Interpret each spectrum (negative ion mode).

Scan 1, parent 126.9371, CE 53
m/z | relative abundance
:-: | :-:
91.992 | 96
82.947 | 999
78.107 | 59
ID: Likely inorganic or metal-containing ion. Estimated probability 0.80. RT = 1105 s

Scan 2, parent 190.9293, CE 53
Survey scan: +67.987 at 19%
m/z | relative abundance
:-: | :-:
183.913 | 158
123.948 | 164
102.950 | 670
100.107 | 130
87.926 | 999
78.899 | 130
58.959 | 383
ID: Likely inorganic or metal-containing ion. Estimated probability 0.80. RT = 1106 s

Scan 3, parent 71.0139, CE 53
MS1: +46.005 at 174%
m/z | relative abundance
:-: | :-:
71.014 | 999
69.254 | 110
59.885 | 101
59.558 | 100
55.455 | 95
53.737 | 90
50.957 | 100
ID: Best ion formula, uncertain: C3H3O2-. A better scan would help confirm this. RT = 1087 s

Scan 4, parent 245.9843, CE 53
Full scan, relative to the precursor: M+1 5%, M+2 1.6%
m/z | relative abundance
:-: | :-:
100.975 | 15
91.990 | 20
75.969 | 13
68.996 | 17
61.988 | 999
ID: Candidate ion formulas, none certain: C4H9NO7PS-, score 0.26. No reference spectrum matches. RT = 1096 s

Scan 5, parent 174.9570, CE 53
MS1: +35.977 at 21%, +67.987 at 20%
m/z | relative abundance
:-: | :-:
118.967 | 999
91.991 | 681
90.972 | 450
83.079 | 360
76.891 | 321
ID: Likely inorganic or metal-containing ion. Estimated probability 0.65. RT = 1093 s

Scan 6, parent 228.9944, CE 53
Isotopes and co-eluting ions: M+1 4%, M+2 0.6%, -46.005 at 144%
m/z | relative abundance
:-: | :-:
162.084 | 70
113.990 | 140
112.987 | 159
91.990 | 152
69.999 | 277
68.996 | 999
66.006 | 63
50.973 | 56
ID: Best ion formula, uncertain: C4H3F6O4-. A better scan would help confirm this. Estimated probability 0.83. RT = 1106 s.
Peak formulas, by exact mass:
  68.996 CF3- (C3H3F3O4 lost)

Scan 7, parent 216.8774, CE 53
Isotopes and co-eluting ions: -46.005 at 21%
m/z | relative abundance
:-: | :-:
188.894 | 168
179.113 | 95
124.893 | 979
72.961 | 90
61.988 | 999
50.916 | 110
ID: Likely inorganic or metal-containing ion. Estimated probability 0.80. RT = 1096 s

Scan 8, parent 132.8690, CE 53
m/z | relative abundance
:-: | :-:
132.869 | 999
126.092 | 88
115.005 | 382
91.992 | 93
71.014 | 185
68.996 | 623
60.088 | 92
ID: Formula: undetermined. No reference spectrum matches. The spectrum may be mixed. RT = 1106 s

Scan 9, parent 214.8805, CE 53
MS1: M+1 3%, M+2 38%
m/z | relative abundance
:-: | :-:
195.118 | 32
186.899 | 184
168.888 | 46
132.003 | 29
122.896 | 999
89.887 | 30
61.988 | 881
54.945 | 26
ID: Likely inorganic or metal-containing ion. Estimated probability 0.80. RT = 1105 s

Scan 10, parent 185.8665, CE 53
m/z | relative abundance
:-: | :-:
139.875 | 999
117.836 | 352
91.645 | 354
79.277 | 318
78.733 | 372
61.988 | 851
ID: Likely inorganic or metal-containing ion. A better scan would help confirm this. Estimated probability 0.78. RT = 1096 s

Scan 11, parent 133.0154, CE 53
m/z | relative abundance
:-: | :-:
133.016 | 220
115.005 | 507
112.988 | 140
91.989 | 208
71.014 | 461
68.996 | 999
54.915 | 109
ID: Best ion formula, uncertain: C5HN4O-. A better scan would help confirm this. The spectrum may be mixed. RT = 1106 s

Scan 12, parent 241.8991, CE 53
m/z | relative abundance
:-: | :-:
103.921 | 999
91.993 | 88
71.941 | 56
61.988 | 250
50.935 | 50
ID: Likely inorganic or metal-containing ion. A better scan would help confirm this. Estimated probability 0.78. RT = 1090 s

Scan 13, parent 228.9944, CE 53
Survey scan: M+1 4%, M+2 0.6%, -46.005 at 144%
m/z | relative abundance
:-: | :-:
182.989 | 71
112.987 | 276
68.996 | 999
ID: Best ion formula, uncertain: C4H3F6O4-. Estimated probability 0.84. RT = 1105 s.
Peak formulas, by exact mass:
  68.996 CF3- (C3H3F3O4 lost)
  182.989 C3HF6O2- (CH2O2 lost)

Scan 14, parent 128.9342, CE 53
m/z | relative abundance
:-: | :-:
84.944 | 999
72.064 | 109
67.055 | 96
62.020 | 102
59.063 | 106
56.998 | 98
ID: Likely inorganic or metal-containing ion. A better scan would help confirm this. Estimated probability 0.78. RT = 1108 s

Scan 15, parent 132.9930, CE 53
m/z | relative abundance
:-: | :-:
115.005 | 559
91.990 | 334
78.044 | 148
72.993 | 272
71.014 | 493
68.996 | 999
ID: By mass alone: 71.014 C3H3O2-. Formula: undetermined. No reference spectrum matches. The spectrum may be mixed. RT = 1099 s

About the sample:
Organism or sample type: Mus musculus
Acquired on: Thermo Q Exactive Orbitrap
Time: 4 h after injection
Treatment: intracerebroventricular leptin
Dose: 3 µg per mouse
Material: duodenum intestinal content
This injection: chromatography: HILIC; Merck SeQuant ZIC-HILIC (150 x 2.1 mm, 5 µm); treatment group: Leptin
Project: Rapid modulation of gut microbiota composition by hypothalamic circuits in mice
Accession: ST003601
